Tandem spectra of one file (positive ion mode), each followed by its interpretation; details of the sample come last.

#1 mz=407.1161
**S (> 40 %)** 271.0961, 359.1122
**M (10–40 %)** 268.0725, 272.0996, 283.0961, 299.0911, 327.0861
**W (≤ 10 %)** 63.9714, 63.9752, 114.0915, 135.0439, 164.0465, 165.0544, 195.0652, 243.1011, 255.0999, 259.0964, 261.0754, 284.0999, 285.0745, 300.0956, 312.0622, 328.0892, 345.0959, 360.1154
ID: Unknown. Retention time: 296 s.

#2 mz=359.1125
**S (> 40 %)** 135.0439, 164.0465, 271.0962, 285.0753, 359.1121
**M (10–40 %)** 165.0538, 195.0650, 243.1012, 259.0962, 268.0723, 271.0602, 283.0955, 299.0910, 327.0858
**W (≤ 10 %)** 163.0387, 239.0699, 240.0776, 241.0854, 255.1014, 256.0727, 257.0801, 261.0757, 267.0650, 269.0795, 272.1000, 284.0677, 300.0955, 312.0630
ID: Unassigned. Retention time: 297 s.

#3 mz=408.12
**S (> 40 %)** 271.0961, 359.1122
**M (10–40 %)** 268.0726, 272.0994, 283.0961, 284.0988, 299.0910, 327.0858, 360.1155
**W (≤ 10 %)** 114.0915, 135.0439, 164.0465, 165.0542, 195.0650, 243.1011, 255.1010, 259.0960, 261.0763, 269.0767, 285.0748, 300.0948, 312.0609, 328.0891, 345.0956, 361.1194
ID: Not annotated. Retention time: 297 s.

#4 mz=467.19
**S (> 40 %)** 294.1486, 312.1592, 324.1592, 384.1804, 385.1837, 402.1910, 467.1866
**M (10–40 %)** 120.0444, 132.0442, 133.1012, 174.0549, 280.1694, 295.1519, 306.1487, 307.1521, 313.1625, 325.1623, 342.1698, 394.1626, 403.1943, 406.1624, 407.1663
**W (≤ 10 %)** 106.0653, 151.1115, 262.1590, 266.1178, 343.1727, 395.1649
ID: Small ions: 133.1012 C10H13+, 106.0653 C7H8N+. Retention time: 298 s.

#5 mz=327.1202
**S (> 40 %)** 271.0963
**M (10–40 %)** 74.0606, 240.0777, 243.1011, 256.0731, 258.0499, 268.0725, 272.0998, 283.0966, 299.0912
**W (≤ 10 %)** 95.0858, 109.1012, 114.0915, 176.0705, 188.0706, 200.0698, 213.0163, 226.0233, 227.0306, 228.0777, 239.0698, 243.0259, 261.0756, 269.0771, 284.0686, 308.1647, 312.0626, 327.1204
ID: Small ions: 114.0915 C6H12NO+, 74.0606 C3H8NO+. Retention time: 298 s.

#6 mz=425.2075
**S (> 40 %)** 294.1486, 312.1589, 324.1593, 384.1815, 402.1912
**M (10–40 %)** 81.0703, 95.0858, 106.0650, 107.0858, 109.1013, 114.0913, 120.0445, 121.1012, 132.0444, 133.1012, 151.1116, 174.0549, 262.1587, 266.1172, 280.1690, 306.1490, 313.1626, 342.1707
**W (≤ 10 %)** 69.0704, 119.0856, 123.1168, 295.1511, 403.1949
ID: Small ions: 133.1012 C10H13+, 123.1168 C9H15+, 119.0856 C9H11+, 109.1013 C8H13+, 107.0858 C8H11+, 106.0650 C7H8N+, 95.0858 C7H11+, 81.0703 C6H9+, 69.0704 C5H9+. Retention time: 298 s.

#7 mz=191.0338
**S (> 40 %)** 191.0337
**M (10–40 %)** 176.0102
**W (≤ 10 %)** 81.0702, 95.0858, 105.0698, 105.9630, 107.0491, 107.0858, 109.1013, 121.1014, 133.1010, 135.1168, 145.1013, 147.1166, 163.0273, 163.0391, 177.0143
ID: No confident match or formula. Retention time: 299 s.

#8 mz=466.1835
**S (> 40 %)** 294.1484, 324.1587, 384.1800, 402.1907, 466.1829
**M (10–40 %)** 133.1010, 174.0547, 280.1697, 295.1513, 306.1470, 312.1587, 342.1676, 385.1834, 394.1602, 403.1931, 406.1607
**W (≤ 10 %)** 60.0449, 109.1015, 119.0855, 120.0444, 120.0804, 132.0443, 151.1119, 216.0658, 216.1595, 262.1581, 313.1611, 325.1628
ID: Small ions: 133.1010 C10H13+, 120.0804 C8H10N+, 119.0855 C9H11+, 109.1015 C8H13+, 60.0449 C2H6NO+. Retention time: 301 s.

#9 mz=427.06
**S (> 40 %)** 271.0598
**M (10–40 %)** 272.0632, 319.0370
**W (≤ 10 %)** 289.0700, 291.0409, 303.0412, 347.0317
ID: Unassigned. Retention time: 305 s.

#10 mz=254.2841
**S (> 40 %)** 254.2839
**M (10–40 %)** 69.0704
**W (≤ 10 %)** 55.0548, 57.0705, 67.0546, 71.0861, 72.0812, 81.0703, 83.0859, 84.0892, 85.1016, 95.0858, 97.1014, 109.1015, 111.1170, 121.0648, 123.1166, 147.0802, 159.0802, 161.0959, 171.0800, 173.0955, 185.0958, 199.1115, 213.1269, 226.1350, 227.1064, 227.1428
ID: Small ions: 111.1170 C8H15+, 97.1014 C7H13+, 85.1016 C6H13+, 83.0859 C6H11+, 72.0812 C4H10N+, 71.0861 C5H11+, 69.0704 C5H9+, 57.0705 C4H9+, 55.0548 C4H7+. Retention time: 307 s.

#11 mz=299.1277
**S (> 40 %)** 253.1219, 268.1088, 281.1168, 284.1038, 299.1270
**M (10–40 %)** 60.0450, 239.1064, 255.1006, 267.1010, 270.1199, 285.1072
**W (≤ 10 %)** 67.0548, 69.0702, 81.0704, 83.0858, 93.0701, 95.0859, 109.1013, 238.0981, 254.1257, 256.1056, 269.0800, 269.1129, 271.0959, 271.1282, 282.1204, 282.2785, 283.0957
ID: Small ions: 95.0859 C7H11+, 60.0450 C2H6NO+. Retention time: 307 s.

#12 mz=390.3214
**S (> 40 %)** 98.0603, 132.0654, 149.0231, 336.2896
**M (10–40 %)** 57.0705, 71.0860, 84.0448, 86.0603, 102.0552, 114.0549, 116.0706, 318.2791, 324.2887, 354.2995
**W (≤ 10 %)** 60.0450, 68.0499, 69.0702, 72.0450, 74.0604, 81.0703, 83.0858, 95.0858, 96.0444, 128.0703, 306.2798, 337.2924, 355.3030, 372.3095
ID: Small ions: 132.0654 C5H10NO3+, 116.0706 C5H10NO2+, 114.0549 C5H8NO2+, 102.0552 C4H8NO2+, 98.0603 C5H8NO+, 95.0858 C7H11+, 86.0603 C4H8NO+, 84.0448 C4H6NO+, 83.0858 C6H11+, 81.0703 C6H9+, 72.0450 C3H6NO+, 71.0860 C5H11+, 69.0702 C5H9+, 68.0499 C4H6N+, 60.0450 C2H6NO+, 57.0705 C4H9+. Retention time: 307 s.

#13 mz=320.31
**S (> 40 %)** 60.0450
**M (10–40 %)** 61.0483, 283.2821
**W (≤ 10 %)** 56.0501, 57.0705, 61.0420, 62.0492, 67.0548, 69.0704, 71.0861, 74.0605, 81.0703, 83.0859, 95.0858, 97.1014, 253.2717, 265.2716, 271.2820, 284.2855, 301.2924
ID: Small ions: 60.0450 C2H6NO+, 56.0501 C3H6N+. Retention time: 308 s.

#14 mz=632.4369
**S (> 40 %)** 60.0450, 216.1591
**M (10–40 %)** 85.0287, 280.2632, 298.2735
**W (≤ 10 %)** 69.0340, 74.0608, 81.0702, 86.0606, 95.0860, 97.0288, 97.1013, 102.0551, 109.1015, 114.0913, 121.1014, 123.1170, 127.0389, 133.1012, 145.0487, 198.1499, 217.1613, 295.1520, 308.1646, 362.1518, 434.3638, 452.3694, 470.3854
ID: Small ions: 109.1015 C8H13+, 85.0287 C4H5O2+, 81.0702 C6H9+, 60.0450 C2H6NO+. Retention time: 308 s.

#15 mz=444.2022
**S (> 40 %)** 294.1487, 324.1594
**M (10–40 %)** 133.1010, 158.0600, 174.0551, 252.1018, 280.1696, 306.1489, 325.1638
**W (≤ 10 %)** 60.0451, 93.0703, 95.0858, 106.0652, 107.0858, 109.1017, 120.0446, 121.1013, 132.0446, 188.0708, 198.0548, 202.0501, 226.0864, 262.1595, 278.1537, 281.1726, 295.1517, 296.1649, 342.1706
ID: Small ions: 133.1010 C10H13+, 109.1017 C8H13+, 107.0858 C8H11+, 106.0652 C7H8N+, 95.0858 C7H11+, 60.0451 C2H6NO+. Retention time: 309 s.

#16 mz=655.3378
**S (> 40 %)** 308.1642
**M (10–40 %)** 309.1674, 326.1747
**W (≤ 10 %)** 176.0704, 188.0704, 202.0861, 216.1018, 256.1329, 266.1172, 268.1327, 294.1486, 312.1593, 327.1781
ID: No confident match or formula. Retention time: 310 s.

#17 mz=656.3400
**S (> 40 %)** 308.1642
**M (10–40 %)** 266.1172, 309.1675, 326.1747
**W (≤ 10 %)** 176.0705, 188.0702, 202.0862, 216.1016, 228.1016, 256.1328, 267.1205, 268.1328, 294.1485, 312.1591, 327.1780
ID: Not annotated. Retention time: 311 s.

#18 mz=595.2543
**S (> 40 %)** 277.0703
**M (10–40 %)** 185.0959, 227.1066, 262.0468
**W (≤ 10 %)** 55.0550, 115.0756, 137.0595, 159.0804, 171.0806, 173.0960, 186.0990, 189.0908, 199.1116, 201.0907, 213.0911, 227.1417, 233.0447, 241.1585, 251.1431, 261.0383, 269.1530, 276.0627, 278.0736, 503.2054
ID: Small ions: 115.0756 C6H11O2+. Retention time: 313 s.

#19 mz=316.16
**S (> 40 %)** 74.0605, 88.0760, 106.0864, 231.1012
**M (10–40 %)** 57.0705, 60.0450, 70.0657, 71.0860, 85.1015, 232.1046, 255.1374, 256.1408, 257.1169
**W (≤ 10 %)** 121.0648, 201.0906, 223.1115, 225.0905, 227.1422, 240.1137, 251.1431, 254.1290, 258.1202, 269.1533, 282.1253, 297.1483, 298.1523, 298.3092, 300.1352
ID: Small ions: 106.0864 C4H12NO2+, 88.0760 C4H10NO+, 85.1015 C6H13+, 74.0605 C3H8NO+, 71.0860 C5H11+, 70.0657 C4H8N+, 60.0450 C2H6NO+, 57.0705 C4H9+. Retention time: 316 s.

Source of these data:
Source: Euphorbiaceae
Instrument: Q-Exactive Plus
Preparation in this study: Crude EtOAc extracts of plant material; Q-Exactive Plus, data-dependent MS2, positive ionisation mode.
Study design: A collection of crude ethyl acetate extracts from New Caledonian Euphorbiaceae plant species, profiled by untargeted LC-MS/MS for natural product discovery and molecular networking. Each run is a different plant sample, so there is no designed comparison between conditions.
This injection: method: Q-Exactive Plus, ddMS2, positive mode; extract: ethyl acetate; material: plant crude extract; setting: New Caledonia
Dataset: New Caledonian Euphorbiaceae part1
Keywords: euphorbiaceae, new-caledonia
